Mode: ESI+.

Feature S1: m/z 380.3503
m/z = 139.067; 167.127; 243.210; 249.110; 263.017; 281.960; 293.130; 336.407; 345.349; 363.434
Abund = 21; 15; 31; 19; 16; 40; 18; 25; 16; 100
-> Ion formula C22H47NNaO2+; adduct and structure open. This ion alone may not settle the call. Some main peaks are unassigned, so the spectrum may be mixed. Elutes at 12.4 min.

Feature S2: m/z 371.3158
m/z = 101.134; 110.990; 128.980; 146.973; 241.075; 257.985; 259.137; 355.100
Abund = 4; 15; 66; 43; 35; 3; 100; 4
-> Ion formula C22H43O4+; adduct and structure open. This scan alone may not settle the call. Some main peaks are unassigned, so the spectrum may be mixed. Elutes at 12.1 min.

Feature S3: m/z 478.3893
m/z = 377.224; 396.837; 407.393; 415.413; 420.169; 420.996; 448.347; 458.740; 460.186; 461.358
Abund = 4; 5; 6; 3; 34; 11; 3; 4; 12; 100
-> Tentative composition C29H52NO4+. Elutes at 12.1 min.

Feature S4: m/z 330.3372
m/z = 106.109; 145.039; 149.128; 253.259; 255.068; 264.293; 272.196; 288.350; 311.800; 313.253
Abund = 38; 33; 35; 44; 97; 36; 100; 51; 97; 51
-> Tentative composition C20H44NO2+. Some main peaks are unassigned, so the spectrum may be mixed. Elutes at 12.0 min.

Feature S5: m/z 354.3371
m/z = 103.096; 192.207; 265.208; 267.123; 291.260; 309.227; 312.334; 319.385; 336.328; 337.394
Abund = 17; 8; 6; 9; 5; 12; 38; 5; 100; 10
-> Ion formula C22H44NO2+; adduct and structure open. Elutes at 12.1 min.

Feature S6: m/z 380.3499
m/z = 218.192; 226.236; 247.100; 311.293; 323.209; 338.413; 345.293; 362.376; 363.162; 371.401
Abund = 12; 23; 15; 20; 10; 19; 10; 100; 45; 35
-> Tentative composition C22H47NNaO2+. This ion alone may not settle the call. Some main peaks are unassigned, so the spectrum may be mixed. Elutes at 12.1 min.

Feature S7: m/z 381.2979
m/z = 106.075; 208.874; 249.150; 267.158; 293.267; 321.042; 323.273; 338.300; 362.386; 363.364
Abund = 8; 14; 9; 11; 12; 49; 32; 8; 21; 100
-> Tentative composition C21H42NaO4+. This ion alone may not settle the call. Some main peaks are unassigned, so the spectrum may be mixed. Elutes at 11.9 min.

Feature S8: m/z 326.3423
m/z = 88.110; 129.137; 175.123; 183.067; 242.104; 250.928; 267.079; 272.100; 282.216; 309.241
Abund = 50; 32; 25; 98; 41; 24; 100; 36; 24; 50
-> Tentative composition C21H44NO+. This scan alone may not settle the call. Some main peaks are unassigned, so the spectrum may be mixed. Elutes at 12.5 min.

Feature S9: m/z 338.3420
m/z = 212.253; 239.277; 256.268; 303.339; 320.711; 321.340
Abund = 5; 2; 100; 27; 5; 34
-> Tentative composition C22H44NO+. This scan alone may not settle the call. Some main peaks are unassigned, so the spectrum may be mixed. Elutes at 12.5 min.

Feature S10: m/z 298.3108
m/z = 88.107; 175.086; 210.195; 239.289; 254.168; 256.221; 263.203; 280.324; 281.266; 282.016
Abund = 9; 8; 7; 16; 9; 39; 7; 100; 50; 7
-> Ion formula C19H40NO+; adduct and structure open. Some main peaks are unassigned, so the spectrum may be mixed. Elutes at 12.0 min.

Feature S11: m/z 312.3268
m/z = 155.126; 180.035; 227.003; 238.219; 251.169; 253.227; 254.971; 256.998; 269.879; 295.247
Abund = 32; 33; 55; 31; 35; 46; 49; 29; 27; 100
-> Ion formula C20H42NO+; adduct and structure open. This scan alone may not settle the call. Some main peaks are unassigned, so the spectrum may be mixed. Elutes at 12.7 min.

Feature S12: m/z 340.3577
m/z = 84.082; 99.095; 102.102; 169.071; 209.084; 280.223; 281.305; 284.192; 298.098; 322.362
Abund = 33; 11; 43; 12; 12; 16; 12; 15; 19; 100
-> Tentative composition C22H46NO+. This scan alone may not settle the call. Some main peaks are unassigned, so the spectrum may be mixed. Elutes at 11.8 min.

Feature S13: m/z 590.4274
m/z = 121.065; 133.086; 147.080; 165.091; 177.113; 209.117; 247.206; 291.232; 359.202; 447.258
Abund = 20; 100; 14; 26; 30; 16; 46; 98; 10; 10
label = C8H9O+; -; C10H11O+; C10H13O2+; -; C12H17O3+; C17H27O+; C19H31O2+; -; -
-> Tentatively CCCCCCCCCc1ccc(OCCOCCOCCOCCOCCOCCOCCOCCO)cc1 or a related isomer (C31H56O9, [M+NH4]+). Estimated probability 0.52. Elutes at 12.8 min.
Structure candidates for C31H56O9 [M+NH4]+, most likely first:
33% CCCCCCCCCc1ccc(OCCOCCOCCOCCOCCOCCOCCOCCO)cc1
4% CCC(C)CCC(CC)c1ccc(OCCOCCOCCOCCOCCOCCOCCOCCO)cc1
4% CCCCCCC(C)(C)c1ccc(OCCOCCOCCOCCOCCOCCOCCOCCO)cc1
3% CCCCC(CCCC)c1ccc(OCCOCCOCCOCCOCCOCCOCCOCCO)cc1
56% something else

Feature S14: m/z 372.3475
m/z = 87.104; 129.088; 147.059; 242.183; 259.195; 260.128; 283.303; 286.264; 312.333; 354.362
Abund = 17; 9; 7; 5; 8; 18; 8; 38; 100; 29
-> Tentative composition C22H46NO3+. Some main peaks are unassigned, so the spectrum may be mixed. Elutes at 12.3 min.

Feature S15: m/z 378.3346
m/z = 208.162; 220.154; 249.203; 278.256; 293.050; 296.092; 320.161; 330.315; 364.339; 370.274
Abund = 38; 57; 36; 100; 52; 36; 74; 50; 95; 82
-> Tentative composition C22H45NNaO2+. This ion alone may not settle the call. Some main peaks are unassigned, so the spectrum may be mixed. Elutes at 12.7 min.

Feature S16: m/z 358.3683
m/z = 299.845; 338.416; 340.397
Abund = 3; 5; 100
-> Tentative composition C22H48NO2+. Some main peaks are unassigned, so the spectrum may be mixed. Elutes at 12.3 min.

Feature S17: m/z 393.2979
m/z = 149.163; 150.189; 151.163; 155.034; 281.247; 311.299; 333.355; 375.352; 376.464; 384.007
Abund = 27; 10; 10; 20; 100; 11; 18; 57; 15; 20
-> Ion formula C22H42NaO4+; adduct and structure open. This ion alone may not settle the call. Some main peaks are unassigned, so the spectrum may be mixed. Elutes at 12.1 min.

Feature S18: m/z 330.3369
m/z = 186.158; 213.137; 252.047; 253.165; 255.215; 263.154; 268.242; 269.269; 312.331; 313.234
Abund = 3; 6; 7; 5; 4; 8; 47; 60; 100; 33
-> Tentative composition C20H44NO2+. Elutes at 12.3 min.

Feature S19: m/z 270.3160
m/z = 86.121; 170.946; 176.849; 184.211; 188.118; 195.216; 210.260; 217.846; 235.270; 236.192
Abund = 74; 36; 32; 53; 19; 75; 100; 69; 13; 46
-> Tentative composition C18H40N+. Some main peaks are unassigned, so the spectrum may be mixed. Elutes at 12.3 min.

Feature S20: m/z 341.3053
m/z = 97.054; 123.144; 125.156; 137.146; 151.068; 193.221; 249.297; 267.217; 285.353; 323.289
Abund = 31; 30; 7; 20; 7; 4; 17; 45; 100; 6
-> Ion formula C21H41O3+; adduct and structure open. This scan alone may not settle the call. Some main peaks are unassigned, so the spectrum may be mixed. Elutes at 12.0 min.

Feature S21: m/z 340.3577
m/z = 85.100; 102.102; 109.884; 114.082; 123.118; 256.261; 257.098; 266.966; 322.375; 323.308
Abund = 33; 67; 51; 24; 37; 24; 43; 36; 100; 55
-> Tentative composition C22H46NO+. This scan alone may not settle the call. Some main peaks are unassigned, so the spectrum may be mixed. Elutes at 12.2 min.

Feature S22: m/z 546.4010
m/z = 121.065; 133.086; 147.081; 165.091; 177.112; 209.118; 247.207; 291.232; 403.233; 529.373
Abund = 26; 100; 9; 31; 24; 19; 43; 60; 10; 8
label = C8H9O+; -; C10H11O+; C10H13O2+; -; C12H17O3+; C17H27O+; C19H31O2+; C20H35O8+; C29H53O8+ (loss of NH3)
-> Tentatively CCCCCCCCCc1ccc(OCCOCCOCCOCCOCCOCCOCCO)cc1 or a related isomer (C29H52O8, [M+NH4]+). Estimated probability 0.51. Elutes at 12.8 min.
Structure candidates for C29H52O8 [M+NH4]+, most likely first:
21% CCCCCCCCCc1ccc(OCCOCCOCCOCCOCCOCCOCCO)cc1
17% CCCCCCC(C)(C)c1ccc(OCCOCCOCCOCCOCCOCCOCCO)cc1
62% something else

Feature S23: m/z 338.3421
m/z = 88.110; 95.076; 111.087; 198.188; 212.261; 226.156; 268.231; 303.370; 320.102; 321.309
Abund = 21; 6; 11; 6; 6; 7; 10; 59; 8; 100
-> Ion formula C22H44NO+; adduct and structure open. This scan alone may not settle the call. Some main peaks are unassigned, so the spectrum may be mixed. Elutes at 12.2 min.

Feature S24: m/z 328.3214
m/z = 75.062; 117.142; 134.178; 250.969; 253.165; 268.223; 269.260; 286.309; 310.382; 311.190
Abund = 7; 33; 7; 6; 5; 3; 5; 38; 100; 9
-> Ion formula C20H42NO2+; adduct and structure open. Some main peaks are unassigned, so the spectrum may be mixed. Elutes at 12.2 min.

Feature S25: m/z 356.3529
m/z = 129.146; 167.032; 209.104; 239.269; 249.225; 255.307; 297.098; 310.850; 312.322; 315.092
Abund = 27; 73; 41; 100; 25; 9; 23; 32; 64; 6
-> Tentative composition C22H46NO2+. Elutes at 12.4 min.

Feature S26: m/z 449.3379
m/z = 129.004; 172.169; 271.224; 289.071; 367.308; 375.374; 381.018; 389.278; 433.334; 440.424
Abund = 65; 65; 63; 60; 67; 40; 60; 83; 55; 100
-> Tentative composition C26H45N2O4+. This scan alone may not settle the call. Some main peaks are unassigned, so the spectrum may be mixed. Elutes at 11.9 min.

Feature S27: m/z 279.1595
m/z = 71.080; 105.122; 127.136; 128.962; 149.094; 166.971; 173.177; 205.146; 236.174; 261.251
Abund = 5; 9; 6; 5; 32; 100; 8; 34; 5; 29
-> Tentative composition C16H23O4+. This scan alone may not settle the call. Some main peaks are unassigned, so the spectrum may be mixed. Elutes at 11.9 min.

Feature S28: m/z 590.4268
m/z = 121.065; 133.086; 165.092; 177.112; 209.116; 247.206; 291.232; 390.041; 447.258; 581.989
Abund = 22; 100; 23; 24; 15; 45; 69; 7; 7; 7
label = C8H9O+; -; C10H13O2+; -; -; C17H27O+; C19H31O2+; -; C22H39O9+; -
-> Tentatively CCCCCCCCCc1ccc(OCCOCCOCCOCCOCCOCCOCCOCCO)cc1 or a related isomer (C31H56O9, [M+NH4]+). Estimated probability 0.52. Elutes at 12.2 min.
Structure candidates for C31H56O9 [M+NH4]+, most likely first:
33% CCCCCCCCCc1ccc(OCCOCCOCCOCCOCCOCCOCCOCCO)cc1
4% CCC(C)CCC(CC)c1ccc(OCCOCCOCCOCCOCCOCCOCCOCCO)cc1
4% CCCCCCC(C)(C)c1ccc(OCCOCCOCCOCCOCCOCCOCCOCCO)cc1
3% CCCCC(CCCC)c1ccc(OCCOCCOCCOCCOCCOCCOCCOCCO)cc1
56% something else

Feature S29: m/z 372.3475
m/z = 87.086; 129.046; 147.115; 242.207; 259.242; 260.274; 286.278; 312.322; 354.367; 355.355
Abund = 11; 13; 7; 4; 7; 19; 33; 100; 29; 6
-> Tentative composition C22H46NO3+. Some main peaks are unassigned, so the spectrum may be mixed. Elutes at 11.8 min.

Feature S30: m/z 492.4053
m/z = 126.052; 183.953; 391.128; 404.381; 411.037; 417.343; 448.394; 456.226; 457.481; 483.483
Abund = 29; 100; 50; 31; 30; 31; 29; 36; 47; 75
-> Tentative composition C30H54NO4+. This scan alone may not settle the call. Some main peaks are unassigned, so the spectrum may be mixed. Elutes at 11.9 min.

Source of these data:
Source: Homo sapiens
MS platform: LTQ Orbitrap Velos
Preparation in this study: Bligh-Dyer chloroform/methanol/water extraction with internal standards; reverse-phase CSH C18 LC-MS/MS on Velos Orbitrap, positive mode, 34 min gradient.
Strain: HEK293T
Material: cells
Time: 48 h
Treatment: viral protein NSP1 plasmid
Title: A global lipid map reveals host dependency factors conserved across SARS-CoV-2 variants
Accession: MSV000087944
